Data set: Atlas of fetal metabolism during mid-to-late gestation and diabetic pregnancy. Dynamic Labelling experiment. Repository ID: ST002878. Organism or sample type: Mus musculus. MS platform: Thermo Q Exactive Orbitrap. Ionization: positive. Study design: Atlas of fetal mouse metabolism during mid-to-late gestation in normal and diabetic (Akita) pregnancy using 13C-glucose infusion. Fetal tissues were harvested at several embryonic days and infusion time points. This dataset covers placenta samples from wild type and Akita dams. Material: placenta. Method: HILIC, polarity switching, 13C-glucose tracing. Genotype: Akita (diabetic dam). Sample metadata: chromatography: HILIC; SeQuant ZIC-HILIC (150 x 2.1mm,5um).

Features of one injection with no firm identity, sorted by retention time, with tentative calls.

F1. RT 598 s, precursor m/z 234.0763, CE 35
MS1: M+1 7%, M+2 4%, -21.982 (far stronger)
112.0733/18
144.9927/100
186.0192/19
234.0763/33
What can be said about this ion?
Tentatively C[N+](C)(CCO)CCCS(=O)(=O)[O-] (C7H17NO4S, [M+Na]+). (p = 0.53).
Assigned peaks: m/z 112.0733 C4H11NNaO+ (loss of C3H6O3S); m/z 144.9927 C3H6NaO3S+ (loss of C4H11NO); m/z 234.0763 C7H17NNaO4S+ precursor
Ranked candidates for C7H17NO4S [M+Na]+: C[N+](C)(CCO)CCCS(=O)(=O)[O-]: 53%; something else: 47%

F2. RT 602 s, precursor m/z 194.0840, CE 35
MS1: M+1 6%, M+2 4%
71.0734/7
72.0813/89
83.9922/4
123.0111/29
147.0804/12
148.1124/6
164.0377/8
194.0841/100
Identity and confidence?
Ion formula probably C7H16NO3S+. (p = 0.77).
Assigned peaks: m/z 72.0813 C4H10N+ (loss of C3H6O3S); m/z 123.0111 C3H7O3S+ (loss of C4H9N); m/z 164.0377 C5H10NO3S+ (loss of C2H6); m/z 194.0841 C7H16NO3S+ precursor

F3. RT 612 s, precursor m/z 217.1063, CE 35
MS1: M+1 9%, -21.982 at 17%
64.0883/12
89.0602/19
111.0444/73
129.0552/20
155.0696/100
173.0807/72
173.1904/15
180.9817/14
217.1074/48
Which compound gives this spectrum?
Composition C10H17O5+; not identified further. This scan alone may not settle the call. (p = 0.97).
Assigned peaks: m/z 89.0602 C4H9O2+ (loss of C6H8O3); m/z 111.0444 C6H7O2+ (loss of C4H10O3); m/z 129.0552 C6H9O3+ (loss of C4H8O2); m/z 155.0696 C8H11O3+ (loss of C2H6O2); m/z 173.0807 C8H13O4+ (loss of C2H4O); m/z 217.1074 C10H17O5+ precursor

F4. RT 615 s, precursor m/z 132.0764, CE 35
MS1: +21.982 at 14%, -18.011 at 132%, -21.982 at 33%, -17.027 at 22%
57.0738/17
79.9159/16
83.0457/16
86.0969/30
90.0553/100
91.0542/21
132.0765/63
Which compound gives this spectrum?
Composition C4H10N3O2+; not identified further. This scan alone may not settle the call.

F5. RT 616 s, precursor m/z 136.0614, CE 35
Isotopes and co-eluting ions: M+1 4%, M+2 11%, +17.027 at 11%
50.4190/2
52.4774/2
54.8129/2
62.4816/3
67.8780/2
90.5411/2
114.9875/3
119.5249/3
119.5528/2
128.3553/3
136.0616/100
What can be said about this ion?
Ion formula probably C5H6N5+. May be an in-source fragment.

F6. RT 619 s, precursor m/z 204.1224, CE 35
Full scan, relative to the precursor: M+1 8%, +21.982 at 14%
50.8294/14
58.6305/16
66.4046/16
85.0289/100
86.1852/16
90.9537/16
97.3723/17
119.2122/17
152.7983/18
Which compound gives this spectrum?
Composition C9H18NO4+; not identified further. This scan alone may not settle the call. Much of the strong signal is not assigned to this ion.

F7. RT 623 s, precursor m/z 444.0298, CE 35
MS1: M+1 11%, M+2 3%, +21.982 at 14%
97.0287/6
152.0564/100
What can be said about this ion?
Likely Guanosine diphosphate, Nc1nc(=O)c2ncn(C3OC(COP(=O)(O)OP(=O)(O)O)C(O)C3O)c2[nH]1 (C10H15N5O11P2, [M+H]+). (p = 0.74).
Assigned peaks: m/z 97.0287 C5H5O2+; m/z 152.0564 C5H6N5O+ protonated guanine
Ranked candidates for C10H15N5O11P2 [M+H]+: Guanosine diphosphate, Nc1nc(=O)c2ncn(C3OC(COP(=O)(O)OP(=O)(O)O)C(O)C3O)c2[nH]1: 74%; something else: 26%

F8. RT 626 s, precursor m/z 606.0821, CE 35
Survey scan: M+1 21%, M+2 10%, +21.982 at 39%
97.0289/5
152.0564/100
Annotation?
Tentatively Guanosine diphosphate mannose, Nc1nc2c(ncn2C2OC(COP(=O)(O)OP(=O)(O)OC3OC(CO)C(O)C(O)C3O)C(O)C2O)c(=O)[nH]1 or a related isomer (C16H25N5O16P2, [M+H]+). (p = 0.54).
Assigned peaks: m/z 97.0289 C5H5O2+; m/z 152.0564 C5H6N5O+
Ranked candidates for C16H25N5O16P2 [M+H]+: Guanosine diphosphate mannose, Nc1nc2c(ncn2C2OC(COP(=O)(O)OP(=O)(O)OC3OC(CO)C(O)C(O)C3O)C(O)C2O)c(=O)[nH]1: 54%; Nc1nc2c(ncn2C2OC(COP(=O)(O)OP(=O)(O)OCC3OC(O)C(O)C(O)C3O)C(O)C2O)c(=O)[nH]1: 8%; Nc1nc2c(ncn2C2OC(COP(=O)(OC(CO)C(O)C(O)C(O)C=O)OP(=O)(O)O)C(O)C2O)c(=O)[nH]1: 7%; Nc1nc2c(ncn2C2OC(COP(=O)(O)OP(=O)(O)OC3(CO)OC(CO)C(O)C3O)C(O)C2O)c(=O)[nH]1: 5%; Nc1[nH]c(=O)nc2c1ncn2C1OC(COP(=O)(O)OP(=O)(O)OC2OC(CO)C(O)C(O)C2O)C(O)C1O: 5%; something else: 21%

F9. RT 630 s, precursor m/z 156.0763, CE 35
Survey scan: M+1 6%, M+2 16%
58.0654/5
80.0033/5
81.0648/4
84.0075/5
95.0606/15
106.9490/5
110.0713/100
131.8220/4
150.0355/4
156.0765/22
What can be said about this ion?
Tentatively histidine, NC(Cc1c[nH]cn1)C(=O)O (C6H9N3O2, [M+H]+). (p = 0.55).
Assigned peaks: m/z 58.0654 C3H8N+ (loss of C3H2N2O2); m/z 84.0075 C3H2NO2+ (loss of C3H8N2); m/z 95.0606 C5H7N2+ (loss of CH3NO2); m/z 110.0713 C5H8N3+ (loss of CH2O2); m/z 156.0765 C6H10N3O2+ precursor
Ranked candidates for C6H9N3O2 [M+H]+: histidine, NC(Cc1c[nH]cn1)C(=O)O: 55%; 2-amino-1,3-diazabicyclo[3.2.0]hept-2-ene-7-carboxylic acid, NC1=NCC2CC(C(=O)O)N12: 3%; something else: 42%

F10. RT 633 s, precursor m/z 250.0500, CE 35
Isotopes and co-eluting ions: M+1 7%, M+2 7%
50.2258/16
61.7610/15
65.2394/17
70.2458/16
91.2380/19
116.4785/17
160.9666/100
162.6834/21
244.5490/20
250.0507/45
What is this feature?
Composition C7H17KNO4S+; not identified further. This ion alone may not settle the call.

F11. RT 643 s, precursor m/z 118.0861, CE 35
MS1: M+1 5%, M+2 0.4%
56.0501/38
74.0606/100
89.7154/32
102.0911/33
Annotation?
Composition C5H12NO2+; not identified further. (p = 0.98).
Assigned peaks: m/z 56.0501 C3H6N+ (loss of C2H6O2); m/z 74.0606 C3H8NO+ (loss of C2H4O)

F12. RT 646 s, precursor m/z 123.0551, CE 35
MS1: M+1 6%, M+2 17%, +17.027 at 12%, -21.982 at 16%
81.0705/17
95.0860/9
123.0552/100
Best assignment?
Composition C6H7N2O+; not identified further. This scan alone may not settle the call.

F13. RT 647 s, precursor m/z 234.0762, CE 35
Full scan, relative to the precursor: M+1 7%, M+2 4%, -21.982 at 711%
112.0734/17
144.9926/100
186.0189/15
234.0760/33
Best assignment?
Tentatively C[N+](C)(CCO)CCCS(=O)(=O)[O-] (C7H17NO4S, [M+Na]+). (p = 0.53).
Assigned peaks: m/z 112.0734 C4H11NNaO+ (loss of C3H6O3S); m/z 144.9926 C3H6NaO3S+ (loss of C4H11NO); m/z 234.0760 C7H17NNaO4S+ precursor
Ranked candidates for C7H17NO4S [M+Na]+: C[N+](C)(CCO)CCCS(=O)(=O)[O-]: 53%; something else: 47%

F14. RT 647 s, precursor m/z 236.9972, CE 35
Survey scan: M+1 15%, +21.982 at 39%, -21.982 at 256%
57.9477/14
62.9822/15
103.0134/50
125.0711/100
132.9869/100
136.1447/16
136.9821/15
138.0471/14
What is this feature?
Reads as inorganic or metal-containing ion. This scan alone may not settle the call. (p = 0.78)

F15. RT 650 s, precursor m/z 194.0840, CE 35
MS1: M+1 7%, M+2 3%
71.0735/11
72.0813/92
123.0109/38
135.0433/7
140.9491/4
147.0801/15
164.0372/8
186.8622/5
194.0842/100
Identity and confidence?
Ion formula probably C7H16NO3S+. (p = 0.77).
Assigned peaks: m/z 72.0813 C4H10N+ (loss of C3H6O3S); m/z 123.0109 C3H7O3S+ (loss of C4H9N); m/z 164.0372 C5H10NO3S+ (loss of C2H6); m/z 194.0842 C7H16NO3S+ precursor
